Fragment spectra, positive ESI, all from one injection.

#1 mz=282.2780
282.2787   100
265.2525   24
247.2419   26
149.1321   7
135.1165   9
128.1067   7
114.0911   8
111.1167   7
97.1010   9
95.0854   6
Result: Peaks explained: 265.2525 C18H33O+, 247.2419 C18H31+, 97.1010 C7H13+. A weak lead: FA 18:1 amide, C18H35NO, [M+H]+. (p = 0.50). RT 19.2 min.

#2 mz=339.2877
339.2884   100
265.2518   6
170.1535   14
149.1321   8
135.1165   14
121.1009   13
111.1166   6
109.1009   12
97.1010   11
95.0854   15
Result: Fragment formulas: 149.1321 C11H17+, 135.1165 C10H15+, 121.1009 C9H13+, 109.1009 C8H13+, 97.1010 C7H13+, 95.0854 C7H11+. Ion C21H39O3+, likely [M+H-H2O]+ of C21H40O4; structure open. (p = 0.83). RT 19.2 min.

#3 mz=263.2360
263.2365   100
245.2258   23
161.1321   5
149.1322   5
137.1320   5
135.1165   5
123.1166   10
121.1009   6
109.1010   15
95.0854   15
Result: Peaks explained: 245.2258 C18H29+, 137.1320 C10H17+, 123.1166 C9H15+, 121.1009 C9H13+, 109.1010 C8H13+, 95.0854 C7H11+. Composition C18H31O+; not identified further. Likely class: Fatty Acyls. (p = 1.00). RT 19.2 min.

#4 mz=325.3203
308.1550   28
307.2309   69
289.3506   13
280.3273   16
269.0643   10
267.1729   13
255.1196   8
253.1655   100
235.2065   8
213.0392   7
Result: Best ion formula, uncertain: C20H41N2O+. This scan alone may not settle the call. Much of the strong signal is not assigned to this ion. RT 19.4 min.

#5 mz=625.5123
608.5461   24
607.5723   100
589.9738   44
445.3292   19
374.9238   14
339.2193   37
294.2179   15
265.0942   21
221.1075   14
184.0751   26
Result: Best ion formula, uncertain: C36H69N2O6+. This ion alone may not settle the call. RT 19.4 min.

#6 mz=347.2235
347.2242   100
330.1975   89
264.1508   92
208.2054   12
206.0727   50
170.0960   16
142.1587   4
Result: Peaks explained: 330.1975 C21H29ClN+, 264.1508 C16H23ClN+, 206.0727 C12H13ClN+. Best ion formula, uncertain: C21H32ClN2+. (p = 0.66). RT 19.4 min.

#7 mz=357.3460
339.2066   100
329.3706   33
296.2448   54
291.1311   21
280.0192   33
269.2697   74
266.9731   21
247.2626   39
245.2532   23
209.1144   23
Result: Best ion formula, uncertain: C21H45N2O2+. This scan alone may not settle the call. RT 19.5 min.

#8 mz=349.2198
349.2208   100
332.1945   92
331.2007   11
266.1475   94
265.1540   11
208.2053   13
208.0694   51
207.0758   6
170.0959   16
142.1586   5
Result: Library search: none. Ranked ion formulas (unconfirmed): C16H30N4NaO3+ (score 0.42, explains 78%). Losses from the precursor: NH3 to 332.1945. By mass alone: 142.1586 C9H20N+. RT 19.5 min.

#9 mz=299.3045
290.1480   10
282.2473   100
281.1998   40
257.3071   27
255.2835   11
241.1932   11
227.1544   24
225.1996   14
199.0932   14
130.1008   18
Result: Best ion formula, uncertain: C18H39N2O+. This scan alone may not settle the call. Much of the strong signal is not assigned to this ion. RT 19.6 min.

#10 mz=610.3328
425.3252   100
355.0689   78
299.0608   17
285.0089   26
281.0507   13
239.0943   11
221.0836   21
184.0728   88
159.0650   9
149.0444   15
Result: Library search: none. Formula: undetermined. By mass alone: 159.0650 C7H11O4+. RT 19.6 min.

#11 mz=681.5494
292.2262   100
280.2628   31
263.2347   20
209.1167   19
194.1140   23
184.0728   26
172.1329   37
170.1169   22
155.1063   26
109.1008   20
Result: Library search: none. Formula: undetermined. By mass alone: 172.1329 C9H18NO2+, 155.1063 C9H15O2+, 109.1008 C8H13+. RT 19.6 min.

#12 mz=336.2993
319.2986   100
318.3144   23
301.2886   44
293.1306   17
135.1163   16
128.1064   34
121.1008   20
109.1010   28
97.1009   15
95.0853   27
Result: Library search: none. Formula: undetermined. By mass alone: 135.1163 C10H15+, 121.1008 C9H13+, 109.1010 C8H13+, 97.1009 C7H13+, 95.0853 C7H11+. RT 19.7 min.

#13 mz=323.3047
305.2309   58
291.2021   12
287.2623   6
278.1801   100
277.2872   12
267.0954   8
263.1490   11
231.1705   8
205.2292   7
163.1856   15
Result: Best ion formula, uncertain: C20H39N2O+. This scan alone may not settle the call. Much of the strong signal is not assigned to this ion. RT 19.7 min.

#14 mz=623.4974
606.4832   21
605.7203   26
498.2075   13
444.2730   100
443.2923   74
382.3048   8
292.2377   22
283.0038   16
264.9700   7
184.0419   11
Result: Best ion formula, uncertain: C36H67N2O6+. This ion alone may not settle the call. Much of the strong signal is not assigned to this ion. RT 19.8 min.

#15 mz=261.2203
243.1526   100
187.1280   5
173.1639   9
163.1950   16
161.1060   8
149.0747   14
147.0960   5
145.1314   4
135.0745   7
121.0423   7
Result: Composition C18H29O+; not identified further. This scan alone may not settle the call. Much of the strong signal is not assigned to this ion. RT 19.9 min.

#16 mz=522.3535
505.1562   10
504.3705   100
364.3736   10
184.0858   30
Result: Best ion formula, uncertain: C26H53NO7P+. Much of the strong signal is not assigned to this ion. RT 20.0 min.

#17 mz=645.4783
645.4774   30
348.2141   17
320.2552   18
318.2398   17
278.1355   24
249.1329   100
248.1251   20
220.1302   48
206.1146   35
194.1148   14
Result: Ion C36H66N2NaO6+, likely [M+Na]+ of C36H66N2O6; structure open. (p = 0.81). RT 20.0 min.

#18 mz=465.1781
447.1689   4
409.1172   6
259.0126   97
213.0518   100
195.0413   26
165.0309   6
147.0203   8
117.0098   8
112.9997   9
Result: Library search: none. Ranked ion formulas (unconfirmed): C20H35O8P2+ (score 0.65, explains 98%). The first would be C20H34O8P2 as [M+H]+. Assuming C20H35O8P2+: peaks explained: 259.0126 C6H13O7P2+, 195.0413 C6H12O5P+, 112.9997 CH6O4P+. RT 20.1 min.

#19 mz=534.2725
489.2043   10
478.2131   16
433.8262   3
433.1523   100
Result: Best ion formula, uncertain: C34H36N3O3+. (p = 0.76). RT 20.1 min.

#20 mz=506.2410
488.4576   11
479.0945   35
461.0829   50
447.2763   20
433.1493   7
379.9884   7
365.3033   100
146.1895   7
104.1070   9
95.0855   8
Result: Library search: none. Formula: undetermined. By mass alone: 104.1070 C5H14NO+, 95.0855 C7H11+. RT 20.2 min.

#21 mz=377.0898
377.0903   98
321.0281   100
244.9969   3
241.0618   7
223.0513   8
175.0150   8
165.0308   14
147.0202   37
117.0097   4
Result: Reads as metal adduct ion. (p = 0.66). RT 20.2 min.

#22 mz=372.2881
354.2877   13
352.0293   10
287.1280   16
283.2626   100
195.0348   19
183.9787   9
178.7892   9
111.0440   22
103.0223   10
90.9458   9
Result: Main product ions: 283.2626 C18H35O2+, 111.0440 C6H7O2+. Best ion formula, uncertain: C24H38NO2+. (p = 0.65). RT 20.2 min.

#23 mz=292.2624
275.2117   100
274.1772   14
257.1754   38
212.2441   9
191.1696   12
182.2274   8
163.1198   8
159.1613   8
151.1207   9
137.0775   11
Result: Best ion formula, uncertain: C19H34NO+. Much of the strong signal is not assigned to this ion. RT 20.5 min.

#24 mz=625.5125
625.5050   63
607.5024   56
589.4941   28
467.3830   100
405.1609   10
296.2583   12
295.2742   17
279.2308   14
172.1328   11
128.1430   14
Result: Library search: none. Ranked ion formulas (unconfirmed): C36H69N2O6+ (score 0.84, explains 85%). The first would be C36H68N2O6 as [M+H]+. Assuming C36H69N2O6+: main product ions: 607.5024 C36H67N2O5+, 467.3830 C27H51N2O4+. Losses from the precursor: H2O to 607.5024, 2 H2O to 589.4941. RT 20.5 min.

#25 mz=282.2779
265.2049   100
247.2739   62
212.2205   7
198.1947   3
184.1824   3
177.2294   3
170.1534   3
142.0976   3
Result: Best ion formula, uncertain: C18H36NO+. This scan alone may not settle the call. Much of the strong signal is not assigned to this ion. RT 20.6 min.

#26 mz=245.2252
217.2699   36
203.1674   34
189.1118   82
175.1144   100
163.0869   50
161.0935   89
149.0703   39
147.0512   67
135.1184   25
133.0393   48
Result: Composition C18H29+; not identified further. This scan alone may not settle the call. Much of the strong signal is not assigned to this ion. RT 20.8 min.

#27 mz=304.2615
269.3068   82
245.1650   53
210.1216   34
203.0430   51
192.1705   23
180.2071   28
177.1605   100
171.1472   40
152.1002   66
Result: Best ion formula, uncertain: C20H34NO+. This scan alone may not settle the call. RT 20.8 min.

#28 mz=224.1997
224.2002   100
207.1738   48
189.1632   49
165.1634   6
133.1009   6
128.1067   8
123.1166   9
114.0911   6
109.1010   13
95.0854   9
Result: Fragment formulas: 207.1738 C14H23O+, 189.1632 C14H21+, 109.1010 C8H13+. A weak lead: FA 14:2 amide, C14H25NO, [M+H]+. (p = 0.72). RT 20.8 min.

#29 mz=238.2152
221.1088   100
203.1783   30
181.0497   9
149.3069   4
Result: Composition C15H28NO+; not identified further. This scan alone may not settle the call. Much of the strong signal is not assigned to this ion. RT 20.9 min.

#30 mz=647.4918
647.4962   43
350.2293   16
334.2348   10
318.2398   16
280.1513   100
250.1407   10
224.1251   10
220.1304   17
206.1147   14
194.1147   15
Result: Fragments: 280.1513 C13H23NNaO4+, 220.1304 C11H19NNaO2+. Ion C36H68N2NaO6+, likely [M+Na]+ of C36H68N2O6; structure open. (p = 0.73). RT 21.0 min.

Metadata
Organism or sample type: Mus musculus
MS platform: LTQ Orbitrap Velos
Method: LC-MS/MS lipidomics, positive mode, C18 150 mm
Time: 6 days
Strain: C57BL/6J
Extract: MPLEx chloroform/methanol, lipid phase
Treatment: West Nile virus E218A mutant
Material: brain cortex
Title: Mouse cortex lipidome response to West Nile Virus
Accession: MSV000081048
